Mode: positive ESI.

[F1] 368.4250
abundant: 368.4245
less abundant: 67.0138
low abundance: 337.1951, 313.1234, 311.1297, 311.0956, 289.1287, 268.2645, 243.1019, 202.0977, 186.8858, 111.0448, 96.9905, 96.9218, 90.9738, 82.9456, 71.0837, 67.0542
Tentative composition C25H54N+. A better scan would help confirm this. Eluted at 20.8 min.

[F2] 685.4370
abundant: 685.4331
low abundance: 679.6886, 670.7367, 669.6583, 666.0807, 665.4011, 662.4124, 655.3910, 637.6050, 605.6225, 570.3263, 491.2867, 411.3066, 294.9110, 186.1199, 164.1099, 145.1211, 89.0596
Tentative composition C42H63NaO4P+. Another ion of the same compound would help confirm this. Eluted at 20.9 min.

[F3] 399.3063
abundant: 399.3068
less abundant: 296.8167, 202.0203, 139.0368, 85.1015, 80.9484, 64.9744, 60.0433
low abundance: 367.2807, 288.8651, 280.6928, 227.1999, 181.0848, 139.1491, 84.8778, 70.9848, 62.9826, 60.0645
Losses from the precursor: CH4O to 367.2807. Small ions: 85.1015 C6H13+. Eluted at 20.8 min.

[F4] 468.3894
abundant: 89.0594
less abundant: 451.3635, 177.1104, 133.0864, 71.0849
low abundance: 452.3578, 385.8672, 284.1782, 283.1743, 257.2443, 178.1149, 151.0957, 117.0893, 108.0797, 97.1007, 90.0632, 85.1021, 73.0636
Tentatively Hexaethylene glycol monododecyl ether, CCCCCCCCCCCCOCCOCCOCCOCCOCCOCCO or a related isomer (C24H50O7, [M+NH4]+). Class: Organooxygen compounds. Eluted at 20.9 min.
Structure candidates for C24H50O7 [M+NH4]+, most likely first: 0.61 Hexaethylene glycol monododecyl ether, CCCCCCCCCCCCOCCOCCOCCOCCOCCOCCO; 0.39 something else
Fragment ions: m/z 71.0849 C5H11+; m/z 85.1021 C6H13+; m/z 97.1007 C7H13+; m/z 151.0957 C6H15O4+; m/z 283.1743 C12H27O7+; m/z 451.3635 C24H51O7+; m/z 452.3578 C23H50NO7+

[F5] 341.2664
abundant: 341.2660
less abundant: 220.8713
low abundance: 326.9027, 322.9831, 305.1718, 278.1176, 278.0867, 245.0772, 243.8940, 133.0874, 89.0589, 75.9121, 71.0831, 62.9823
Tentative composition C18H38NaO4+. Eluted at 20.7 min.

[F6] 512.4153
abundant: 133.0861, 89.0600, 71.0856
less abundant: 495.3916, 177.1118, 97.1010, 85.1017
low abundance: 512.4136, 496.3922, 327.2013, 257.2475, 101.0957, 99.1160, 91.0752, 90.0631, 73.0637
Tentatively Dodecylheptaglycol, CCCCCCCCCCCCOCCOCCOCCOCCOCCOCCOCCO or a related isomer (C26H54O8, [M+NH4]+). Class: Organooxygen compounds. Eluted at 20.9 min.
Structure candidates for C26H54O8 [M+NH4]+, most likely first: 0.60 Dodecylheptaglycol, CCCCCCCCCCCCOCCOCCOCCOCCOCCOCCOCCO; 0.40 something else
Fragment ions: m/z 71.0856 C5H11+; m/z 85.1017 C6H13+; m/z 89.0600 C4H9O2+; m/z 91.0752 C4H11O2+; m/z 97.1010 C7H13+; m/z 99.1160 C7H15+; m/z 101.0957 C6H13O+; m/z 133.0861 C6H13O3+; m/z 177.1118 C8H17O4+; m/z 257.2475 C16H33O2+; m/z 327.2013 C14H31O8+; m/z 495.3916 C26H55O8+; m/z 512.4136 precursor

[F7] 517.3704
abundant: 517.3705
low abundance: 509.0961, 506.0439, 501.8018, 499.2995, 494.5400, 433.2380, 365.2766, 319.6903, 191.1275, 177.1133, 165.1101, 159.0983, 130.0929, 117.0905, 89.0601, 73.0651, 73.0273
Ion formula C26H54NaO8+; adduct and structure open. Another ion of the same compound would help confirm this. Eluted at 20.8 min.

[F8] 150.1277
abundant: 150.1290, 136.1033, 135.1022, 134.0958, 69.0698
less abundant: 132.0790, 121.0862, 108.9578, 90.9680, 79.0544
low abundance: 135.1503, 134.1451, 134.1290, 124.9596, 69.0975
Ion formula C10H16N+; adduct and structure open. Some main peaks are unassigned, so the spectrum may be mixed. Eluted at 20.7 min.

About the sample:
Source: Homo sapiens
Instrument: 6540 Q-TOF LC/MS
Preparation in this study: Intracellular metabolites extracted with cold acetonitrile/water and methanol:ACN:water; HSS T3 C18 reversed-phase UPLC, Agilent 6540 Q-TOF, positive mode, data-dependent MS/MS.
Time: 16 h
Material: MAIT cells (CD161+ TCR Va7.2+), intracellular extract
Treatment: IL-12/IL-18 plus anti-CD3/CD28
Project: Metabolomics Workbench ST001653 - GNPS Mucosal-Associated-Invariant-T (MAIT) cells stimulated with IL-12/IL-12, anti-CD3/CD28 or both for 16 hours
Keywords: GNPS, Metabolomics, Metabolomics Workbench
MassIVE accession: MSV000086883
